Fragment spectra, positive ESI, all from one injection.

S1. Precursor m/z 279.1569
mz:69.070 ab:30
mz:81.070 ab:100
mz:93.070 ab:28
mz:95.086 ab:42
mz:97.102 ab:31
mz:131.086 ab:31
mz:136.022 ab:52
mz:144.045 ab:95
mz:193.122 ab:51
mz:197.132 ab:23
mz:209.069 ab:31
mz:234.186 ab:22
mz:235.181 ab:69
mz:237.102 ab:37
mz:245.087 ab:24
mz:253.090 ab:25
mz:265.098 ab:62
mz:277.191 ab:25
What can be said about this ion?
Fragments with one fitting formula: 97.102 C7H13+, 95.086 C7H11+, 93.070 C7H9+, 81.070 C6H9+, 69.070 C5H9+. Elutes at 22.3 min.

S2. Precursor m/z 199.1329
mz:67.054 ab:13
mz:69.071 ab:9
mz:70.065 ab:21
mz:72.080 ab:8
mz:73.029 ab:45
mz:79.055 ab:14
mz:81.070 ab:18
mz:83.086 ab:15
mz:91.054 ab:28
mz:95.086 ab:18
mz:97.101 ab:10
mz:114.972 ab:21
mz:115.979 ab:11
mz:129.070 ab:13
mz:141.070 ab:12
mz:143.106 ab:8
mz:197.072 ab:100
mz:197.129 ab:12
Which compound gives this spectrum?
Fragments with one fitting formula: 95.086 C7H11+, 83.086 C6H11+, 81.070 C6H9+, 79.055 C6H7+, 73.029 C3H5O2+. Elutes at 22.4 min.

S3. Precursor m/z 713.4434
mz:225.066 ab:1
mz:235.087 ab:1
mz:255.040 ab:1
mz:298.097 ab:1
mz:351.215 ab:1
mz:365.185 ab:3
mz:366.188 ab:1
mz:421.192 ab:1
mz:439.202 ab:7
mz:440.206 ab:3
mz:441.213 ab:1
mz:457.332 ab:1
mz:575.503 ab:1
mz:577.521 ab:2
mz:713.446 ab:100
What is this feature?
The ion is C36H66NaO12+. Another ion of the same compound would help confirm this. Elutes at 23.3 min.

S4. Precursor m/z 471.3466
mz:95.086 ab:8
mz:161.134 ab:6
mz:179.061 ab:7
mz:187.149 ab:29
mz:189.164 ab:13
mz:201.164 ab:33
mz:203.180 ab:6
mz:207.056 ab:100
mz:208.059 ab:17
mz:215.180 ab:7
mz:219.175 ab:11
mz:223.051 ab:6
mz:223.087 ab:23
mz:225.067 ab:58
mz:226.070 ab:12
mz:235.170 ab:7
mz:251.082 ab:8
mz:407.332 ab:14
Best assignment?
Neutral losses: CH2O2 + H2O to 407.332. C30H47O4+; most likely C30H46O4 as [M+H]+. No structure assigned. Much of the strong signal is not assigned to this ion. Elutes at 23.0 min.

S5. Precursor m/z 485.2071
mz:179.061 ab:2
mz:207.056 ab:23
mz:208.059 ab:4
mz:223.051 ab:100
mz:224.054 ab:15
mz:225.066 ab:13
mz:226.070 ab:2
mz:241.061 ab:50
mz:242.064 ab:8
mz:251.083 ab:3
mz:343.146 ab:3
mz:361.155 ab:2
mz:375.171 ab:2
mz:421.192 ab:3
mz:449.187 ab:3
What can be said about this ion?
Formula candidates: C19H38N2O8PS+ (score 0.15, explains 98%). Elutes at 22.4 min.

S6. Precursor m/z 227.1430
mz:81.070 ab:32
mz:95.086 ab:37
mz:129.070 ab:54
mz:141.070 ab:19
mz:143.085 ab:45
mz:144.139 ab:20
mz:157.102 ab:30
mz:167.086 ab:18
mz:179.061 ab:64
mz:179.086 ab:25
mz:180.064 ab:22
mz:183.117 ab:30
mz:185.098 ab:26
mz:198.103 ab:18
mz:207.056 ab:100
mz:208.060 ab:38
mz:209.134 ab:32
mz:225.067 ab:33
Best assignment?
Neutral losses: H2O to 209.134, C3H6 to 185.098. Best ion formula, uncertain: C16H19O+. Elutes at 22.6 min.

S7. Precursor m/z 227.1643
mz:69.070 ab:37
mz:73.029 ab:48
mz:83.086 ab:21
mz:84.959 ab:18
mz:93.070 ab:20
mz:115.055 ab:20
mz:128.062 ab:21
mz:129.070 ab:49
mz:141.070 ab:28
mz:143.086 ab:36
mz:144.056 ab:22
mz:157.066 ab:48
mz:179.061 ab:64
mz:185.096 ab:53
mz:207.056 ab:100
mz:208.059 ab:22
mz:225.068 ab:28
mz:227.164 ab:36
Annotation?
Best ion formula, uncertain: C13H23O3+. The call may need more than this one scan. Much of the strong signal is not assigned to this ion. Elutes at 22.4 min.

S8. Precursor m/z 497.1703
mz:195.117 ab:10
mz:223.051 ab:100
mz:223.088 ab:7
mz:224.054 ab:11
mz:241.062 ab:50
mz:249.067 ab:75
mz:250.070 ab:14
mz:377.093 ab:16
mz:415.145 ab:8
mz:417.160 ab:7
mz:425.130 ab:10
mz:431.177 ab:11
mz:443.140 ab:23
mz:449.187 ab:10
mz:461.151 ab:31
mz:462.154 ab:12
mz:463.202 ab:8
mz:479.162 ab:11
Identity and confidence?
Neutral losses: H2O to 479.162, 2 H2O to 461.151, 3 H2O to 443.140. Elutes at 22.7 min.

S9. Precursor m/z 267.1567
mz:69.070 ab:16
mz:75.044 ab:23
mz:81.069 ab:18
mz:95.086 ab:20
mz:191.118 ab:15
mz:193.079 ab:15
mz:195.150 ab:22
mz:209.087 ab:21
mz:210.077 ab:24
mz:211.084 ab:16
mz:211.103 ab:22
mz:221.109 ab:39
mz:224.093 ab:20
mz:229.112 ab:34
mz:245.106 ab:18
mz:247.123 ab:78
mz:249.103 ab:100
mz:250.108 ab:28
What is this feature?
Fragments with one fitting formula: 95.086 C7H11+, 75.044 C3H7O2+, 69.070 C5H9+. Elutes at 21.9 min.

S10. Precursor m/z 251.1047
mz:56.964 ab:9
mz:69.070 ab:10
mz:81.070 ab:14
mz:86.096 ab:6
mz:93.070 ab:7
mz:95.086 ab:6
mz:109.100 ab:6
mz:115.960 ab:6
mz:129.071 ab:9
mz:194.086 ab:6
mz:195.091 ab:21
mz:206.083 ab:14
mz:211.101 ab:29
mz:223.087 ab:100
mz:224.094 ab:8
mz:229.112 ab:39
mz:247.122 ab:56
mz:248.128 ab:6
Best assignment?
Neutral losses: CH3NO to 206.083. Fragments with one fitting formula: 129.071 C10H9+, 95.086 C7H11+, 93.070 C7H9+, 81.070 C6H9+, 69.070 C5H9+. Elutes at 21.8 min.

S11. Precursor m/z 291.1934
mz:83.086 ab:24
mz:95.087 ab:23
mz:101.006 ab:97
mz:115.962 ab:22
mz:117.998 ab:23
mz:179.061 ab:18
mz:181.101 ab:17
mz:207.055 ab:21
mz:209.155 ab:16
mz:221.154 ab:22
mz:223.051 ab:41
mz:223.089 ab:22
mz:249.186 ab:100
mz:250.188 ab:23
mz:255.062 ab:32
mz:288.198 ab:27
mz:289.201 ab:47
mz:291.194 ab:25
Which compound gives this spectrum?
Fragments with one fitting formula: 83.086 C6H11+. Elutes at 22.9 min.

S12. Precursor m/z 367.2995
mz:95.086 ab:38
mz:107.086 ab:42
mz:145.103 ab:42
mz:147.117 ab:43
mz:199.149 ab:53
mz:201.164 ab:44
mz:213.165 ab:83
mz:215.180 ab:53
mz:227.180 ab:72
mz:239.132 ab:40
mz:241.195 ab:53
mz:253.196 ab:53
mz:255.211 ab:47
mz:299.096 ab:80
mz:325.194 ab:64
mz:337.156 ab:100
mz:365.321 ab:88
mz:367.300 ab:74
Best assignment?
Fragments: 255.211 C19H27+, 253.196 C19H25+, 241.195 C18H25+, 227.180 C17H23+, 215.180 C16H23+, 199.149 C15H19+. Best ion formula, uncertain: C26H39O+. Elutes at 21.7 min.

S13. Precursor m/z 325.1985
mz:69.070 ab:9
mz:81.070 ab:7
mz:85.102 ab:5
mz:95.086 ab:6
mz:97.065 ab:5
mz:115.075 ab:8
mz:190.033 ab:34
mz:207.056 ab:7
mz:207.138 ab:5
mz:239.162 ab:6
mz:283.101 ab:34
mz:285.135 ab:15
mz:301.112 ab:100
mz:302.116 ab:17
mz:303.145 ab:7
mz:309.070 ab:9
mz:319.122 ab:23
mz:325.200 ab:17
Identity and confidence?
Fragments with one fitting formula: 115.075 C6H11O2+, 97.065 C6H9O+, 95.086 C7H11+, 81.070 C6H9+, 69.070 C5H9+. Elutes at 22.0 min.

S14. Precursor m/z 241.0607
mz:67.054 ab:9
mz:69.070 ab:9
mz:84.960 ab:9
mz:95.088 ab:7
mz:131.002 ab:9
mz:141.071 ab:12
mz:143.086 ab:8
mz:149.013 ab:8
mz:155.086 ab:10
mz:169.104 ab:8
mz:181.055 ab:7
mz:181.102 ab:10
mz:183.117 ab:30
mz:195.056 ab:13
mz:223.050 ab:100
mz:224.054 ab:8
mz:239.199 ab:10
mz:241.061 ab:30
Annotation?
Neutral losses: H2O to 223.050, CH2O2 to 195.056. Peaks explained: 223.050 C13H7N2O2+, 195.056 C12H7N2O+, 141.071 C11H9+. C13H9N2O3+; most likely C13H8N2O3 as [M+H]+. No structure assigned. Elutes at 22.4 min.

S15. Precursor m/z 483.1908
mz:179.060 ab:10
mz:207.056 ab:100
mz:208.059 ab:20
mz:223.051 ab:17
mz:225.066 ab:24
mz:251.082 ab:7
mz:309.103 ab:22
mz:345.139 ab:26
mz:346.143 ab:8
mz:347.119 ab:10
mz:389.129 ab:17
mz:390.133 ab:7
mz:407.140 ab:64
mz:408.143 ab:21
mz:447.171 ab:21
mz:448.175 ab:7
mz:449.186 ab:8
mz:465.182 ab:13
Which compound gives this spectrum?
Neutral losses: H2O to 465.182, 2 H2O to 447.171. Elutes at 21.9 min.

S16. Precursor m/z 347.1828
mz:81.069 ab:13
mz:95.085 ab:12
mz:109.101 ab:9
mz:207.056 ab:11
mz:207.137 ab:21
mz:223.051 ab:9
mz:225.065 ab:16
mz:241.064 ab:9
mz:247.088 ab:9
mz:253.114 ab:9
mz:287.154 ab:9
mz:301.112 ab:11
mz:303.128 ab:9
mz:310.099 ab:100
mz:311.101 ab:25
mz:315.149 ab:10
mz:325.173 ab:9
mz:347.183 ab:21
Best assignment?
Fragments with one fitting formula: 109.101 C8H13+, 95.085 C7H11+, 81.069 C6H9+. Elutes at 23.0 min.

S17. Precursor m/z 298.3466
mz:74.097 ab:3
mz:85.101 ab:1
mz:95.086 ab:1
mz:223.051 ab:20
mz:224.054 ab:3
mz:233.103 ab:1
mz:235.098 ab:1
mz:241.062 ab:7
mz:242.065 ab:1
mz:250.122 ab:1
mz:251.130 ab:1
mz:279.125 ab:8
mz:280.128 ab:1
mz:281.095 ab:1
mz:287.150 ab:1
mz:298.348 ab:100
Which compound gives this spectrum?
Best ion formula, uncertain: C20H44N+. Elutes at 22.8 min.

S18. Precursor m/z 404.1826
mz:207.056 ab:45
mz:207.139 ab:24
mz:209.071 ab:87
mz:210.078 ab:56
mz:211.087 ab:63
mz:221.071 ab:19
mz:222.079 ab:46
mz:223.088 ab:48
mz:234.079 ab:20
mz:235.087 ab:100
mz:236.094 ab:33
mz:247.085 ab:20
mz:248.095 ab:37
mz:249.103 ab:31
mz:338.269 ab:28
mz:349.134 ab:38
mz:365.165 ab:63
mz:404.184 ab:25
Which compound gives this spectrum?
The ion is C23H27NNaO4+. Another ion of the same compound would help confirm this. Much of the strong signal is not assigned to this ion. Elutes at 22.5 min.

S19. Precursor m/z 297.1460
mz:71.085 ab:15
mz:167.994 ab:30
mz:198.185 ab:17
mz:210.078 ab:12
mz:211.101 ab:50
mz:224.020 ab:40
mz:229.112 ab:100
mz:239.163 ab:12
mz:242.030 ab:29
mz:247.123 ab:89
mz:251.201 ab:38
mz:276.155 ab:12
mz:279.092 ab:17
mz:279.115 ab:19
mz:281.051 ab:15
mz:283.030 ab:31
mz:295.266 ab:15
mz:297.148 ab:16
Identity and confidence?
Fragments with one fitting formula: 71.085 C5H11+. Elutes at 21.9 min.

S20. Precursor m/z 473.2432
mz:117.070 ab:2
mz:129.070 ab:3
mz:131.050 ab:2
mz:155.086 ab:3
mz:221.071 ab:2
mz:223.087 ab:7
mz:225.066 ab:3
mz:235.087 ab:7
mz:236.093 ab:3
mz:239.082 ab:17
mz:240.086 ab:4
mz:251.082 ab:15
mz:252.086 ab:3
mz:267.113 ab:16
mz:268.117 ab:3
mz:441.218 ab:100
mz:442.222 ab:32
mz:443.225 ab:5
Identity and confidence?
Neutral losses: CH4O to 441.218. Fragment formulas: 441.218 C28H29N2O3+, 239.082 C14H11N2O2+. Best ion formula, uncertain: C29H33N2O4+. Elutes at 22.3 min.

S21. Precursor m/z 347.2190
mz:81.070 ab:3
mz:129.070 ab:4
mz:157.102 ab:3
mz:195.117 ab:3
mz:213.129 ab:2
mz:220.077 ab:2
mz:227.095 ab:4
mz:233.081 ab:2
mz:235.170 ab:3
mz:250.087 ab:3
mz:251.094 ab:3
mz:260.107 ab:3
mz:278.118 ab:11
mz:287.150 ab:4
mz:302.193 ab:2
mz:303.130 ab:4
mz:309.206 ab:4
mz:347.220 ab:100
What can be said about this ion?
Fragments with one fitting formula: 129.070 C10H9+, 81.070 C6H9+. Elutes at 23.4 min.

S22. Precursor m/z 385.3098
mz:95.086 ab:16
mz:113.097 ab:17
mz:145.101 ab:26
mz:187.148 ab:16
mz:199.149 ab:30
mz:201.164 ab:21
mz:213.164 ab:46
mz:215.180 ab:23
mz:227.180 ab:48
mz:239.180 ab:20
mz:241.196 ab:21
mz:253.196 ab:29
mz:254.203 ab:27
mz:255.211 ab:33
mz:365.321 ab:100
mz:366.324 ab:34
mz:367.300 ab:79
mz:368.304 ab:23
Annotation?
Neutral losses: H2O to 367.300. C26H41O2+; most likely C26H44O4 as [M+H-2H2O]+. No structure assigned. Likely class: Steroids and steroid derivatives. Elutes at 21.7 min.
Possible structures for C26H44O4 [M+H-2H2O]+ (probability): 0.06 CCC(=O)CCC(C)C1CCC2C3C(O)CC4CC(O)CCC4(C)C3CC(O)C12C; 0.04 CC(=O)CCCC(C)C1CCC2C3C(O)CC4CC(O)CCC4(C)C3CC(O)C12C (in silico); 0.90 none of these

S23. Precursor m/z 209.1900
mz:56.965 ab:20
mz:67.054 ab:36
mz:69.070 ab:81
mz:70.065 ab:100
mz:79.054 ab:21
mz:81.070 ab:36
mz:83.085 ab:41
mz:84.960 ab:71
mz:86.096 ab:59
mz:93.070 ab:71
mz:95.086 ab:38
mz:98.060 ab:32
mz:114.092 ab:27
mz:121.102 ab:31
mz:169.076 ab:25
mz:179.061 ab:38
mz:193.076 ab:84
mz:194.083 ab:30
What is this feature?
Fragments with one fitting formula: 95.086 C7H11+, 93.070 C7H9+, 83.085 C6H11+, 69.070 C5H9+, 67.054 C5H7+. Elutes at 23.4 min.

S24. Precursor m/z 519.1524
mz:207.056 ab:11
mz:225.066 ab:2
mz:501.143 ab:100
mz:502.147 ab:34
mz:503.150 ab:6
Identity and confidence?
Neutral losses: H2O to 501.143. Assigned ions: 501.143 C25H26ClN2O7+, 207.056 C13H7N2O+. [M+H]+ of C25H27ClN2O8; best candidate, uncertain: Glucametacin, COc1ccc2c(c1)c(CC(=O)NC(C=O)C(O)C(O)C(O)CO)c(C)n2C(=O)c1ccc(Cl)cc1. Elutes at 22.7 min.
Possible structures for C25H27ClN2O8 [M+H]+ (probability): 0.61 Glucametacin, COc1ccc2c(c1)c(CC(=O)NC(C=O)C(O)C(O)C(O)CO)c(C)n2C(=O)c1ccc(Cl)cc1; 0.39 none of these

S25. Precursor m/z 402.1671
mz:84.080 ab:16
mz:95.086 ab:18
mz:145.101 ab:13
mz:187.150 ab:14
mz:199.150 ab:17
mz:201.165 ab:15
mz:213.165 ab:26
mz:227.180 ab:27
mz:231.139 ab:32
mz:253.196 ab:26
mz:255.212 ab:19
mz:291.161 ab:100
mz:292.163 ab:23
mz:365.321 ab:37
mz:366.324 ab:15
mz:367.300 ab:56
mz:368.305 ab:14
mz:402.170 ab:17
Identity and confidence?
Fragments with one fitting formula: 145.101 C11H13+, 95.086 C7H11+, 84.080 C5H10N+. Elutes at 21.8 min.

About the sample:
Species: Pseudomonas aurantiaca
MS platform: maXis
Preparation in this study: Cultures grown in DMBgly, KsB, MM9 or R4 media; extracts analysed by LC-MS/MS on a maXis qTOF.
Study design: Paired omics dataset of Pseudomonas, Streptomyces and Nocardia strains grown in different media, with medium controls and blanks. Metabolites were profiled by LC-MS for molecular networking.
This injection: strain: PB-St2; medium: KsB
Dataset: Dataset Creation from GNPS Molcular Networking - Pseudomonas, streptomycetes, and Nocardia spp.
Tags: paired omics, Pseudomonas, Nocardia, Streptomycetes
